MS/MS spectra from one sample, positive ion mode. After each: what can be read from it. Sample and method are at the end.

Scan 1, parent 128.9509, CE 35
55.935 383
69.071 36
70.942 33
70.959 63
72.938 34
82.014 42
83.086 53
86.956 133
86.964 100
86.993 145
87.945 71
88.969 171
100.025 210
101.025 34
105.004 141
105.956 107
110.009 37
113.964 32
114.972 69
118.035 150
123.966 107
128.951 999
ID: Likely inorganic or metal-containing ion. Confidence 0.80. tR 92 s.

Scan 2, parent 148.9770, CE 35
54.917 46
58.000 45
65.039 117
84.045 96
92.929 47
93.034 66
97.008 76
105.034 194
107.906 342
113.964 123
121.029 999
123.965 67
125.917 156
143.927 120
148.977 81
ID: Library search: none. No formula scored well. The spectrum may be mixed. tR 92 s.

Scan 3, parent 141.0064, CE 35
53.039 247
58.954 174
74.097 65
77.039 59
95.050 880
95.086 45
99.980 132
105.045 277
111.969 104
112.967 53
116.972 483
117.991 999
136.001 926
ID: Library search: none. No formula scored well. The spectrum may be mixed. tR 92 s.

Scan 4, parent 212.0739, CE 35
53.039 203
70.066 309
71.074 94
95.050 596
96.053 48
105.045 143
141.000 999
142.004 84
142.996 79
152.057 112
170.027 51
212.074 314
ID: Peaks explained: 141.000 C6H5O2S+, 95.050 C6H7O+. Tentatively 1-(benzenesulfonyl)pyrrolidine, O=S(=O)(c1ccccc1)N1CCCC1 or a related isomer (C10H13NO2S, [M+H]+). Class: Benzene and substituted derivatives. Confidence 0.52. tR 93 s.
Ranked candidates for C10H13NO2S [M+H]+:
- 1-(benzenesulfonyl)pyrrolidine, O=S(=O)(c1ccccc1)N1CCCC1, p=0.44
- none of these, p=0.56

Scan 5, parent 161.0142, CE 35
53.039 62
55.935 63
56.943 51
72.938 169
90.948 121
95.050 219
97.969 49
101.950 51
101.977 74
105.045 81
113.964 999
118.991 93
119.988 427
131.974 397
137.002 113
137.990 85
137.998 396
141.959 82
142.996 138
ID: Likely chromium adduct ion: CrC3H11NO3+. Confidence 0.82. tR 93 s.

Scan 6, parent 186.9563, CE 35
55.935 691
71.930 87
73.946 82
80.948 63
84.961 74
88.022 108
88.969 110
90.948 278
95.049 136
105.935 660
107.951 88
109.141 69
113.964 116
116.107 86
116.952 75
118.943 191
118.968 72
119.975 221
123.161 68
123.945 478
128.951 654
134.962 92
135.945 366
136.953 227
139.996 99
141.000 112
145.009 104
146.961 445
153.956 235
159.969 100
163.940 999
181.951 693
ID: Likely inorganic or metal-containing ion. Confidence 0.80. tR 93 s.

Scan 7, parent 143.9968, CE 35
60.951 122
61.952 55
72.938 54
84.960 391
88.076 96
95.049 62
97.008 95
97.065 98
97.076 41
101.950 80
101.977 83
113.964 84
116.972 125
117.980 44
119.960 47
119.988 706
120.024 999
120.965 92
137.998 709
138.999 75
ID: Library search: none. No formula scored well. tR 93 s.

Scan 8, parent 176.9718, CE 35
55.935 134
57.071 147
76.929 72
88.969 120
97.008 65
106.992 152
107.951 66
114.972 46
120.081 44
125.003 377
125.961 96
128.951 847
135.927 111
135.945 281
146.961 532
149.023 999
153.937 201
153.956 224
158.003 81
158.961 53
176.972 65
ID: Likely iron adduct ion: FeC3H7NO4+. Confidence 0.95. The spectrum may be mixed. tR 94 s.

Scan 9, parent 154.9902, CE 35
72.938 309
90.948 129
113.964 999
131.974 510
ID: Likely inorganic or metal-containing ion. Confidence 0.80. tR 94 s.

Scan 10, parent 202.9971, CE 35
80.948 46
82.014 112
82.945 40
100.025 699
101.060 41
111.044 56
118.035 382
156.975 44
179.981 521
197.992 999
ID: Likely magnesium adduct ion: MgC4H7N2O4S+. Confidence 0.50. tR 94 s.

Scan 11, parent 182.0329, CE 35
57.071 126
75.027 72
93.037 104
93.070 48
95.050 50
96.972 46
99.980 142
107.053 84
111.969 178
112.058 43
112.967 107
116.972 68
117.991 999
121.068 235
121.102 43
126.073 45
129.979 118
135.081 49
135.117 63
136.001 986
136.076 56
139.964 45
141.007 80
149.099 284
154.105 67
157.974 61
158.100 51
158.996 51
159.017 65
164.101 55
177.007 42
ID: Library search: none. No formula scored well. tR 94 s.

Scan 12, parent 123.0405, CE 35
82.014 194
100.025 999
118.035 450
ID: Likely magnesium adduct ion: MgC4H7N2O+. Confidence 0.89. tR 95 s.

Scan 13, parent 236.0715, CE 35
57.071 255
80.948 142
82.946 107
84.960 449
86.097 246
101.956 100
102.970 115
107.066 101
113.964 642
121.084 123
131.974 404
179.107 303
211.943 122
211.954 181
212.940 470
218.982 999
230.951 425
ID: Best ion formula, uncertain: C10H15NNaO2S+. This ion alone may not settle the call. tR 95 s.

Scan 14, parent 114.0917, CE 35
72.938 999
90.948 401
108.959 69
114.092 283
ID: Best ion formula, uncertain: C6H12NO+. Some main peaks are unassigned, so the spectrum may be mixed. The spectrum may be mixed. tR 95 s.

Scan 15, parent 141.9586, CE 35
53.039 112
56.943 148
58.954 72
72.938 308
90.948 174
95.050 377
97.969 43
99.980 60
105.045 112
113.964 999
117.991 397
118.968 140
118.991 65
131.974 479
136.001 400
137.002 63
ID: Likely iron adduct ion: FeC3H4NO2+. A better scan would help confirm this. Confidence 0.95. The spectrum may be mixed. tR 95 s.

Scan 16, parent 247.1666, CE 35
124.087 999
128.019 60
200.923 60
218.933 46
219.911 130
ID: Best ion formula, uncertain: C12H19N6+. A better scan would help confirm this. Confidence 0.87. tR 95 s.

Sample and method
MS platform: Thermo Q Exactive HF hybrid Orbitrap
This injection: run type: pooled QC; material: Phytoplankton
Study: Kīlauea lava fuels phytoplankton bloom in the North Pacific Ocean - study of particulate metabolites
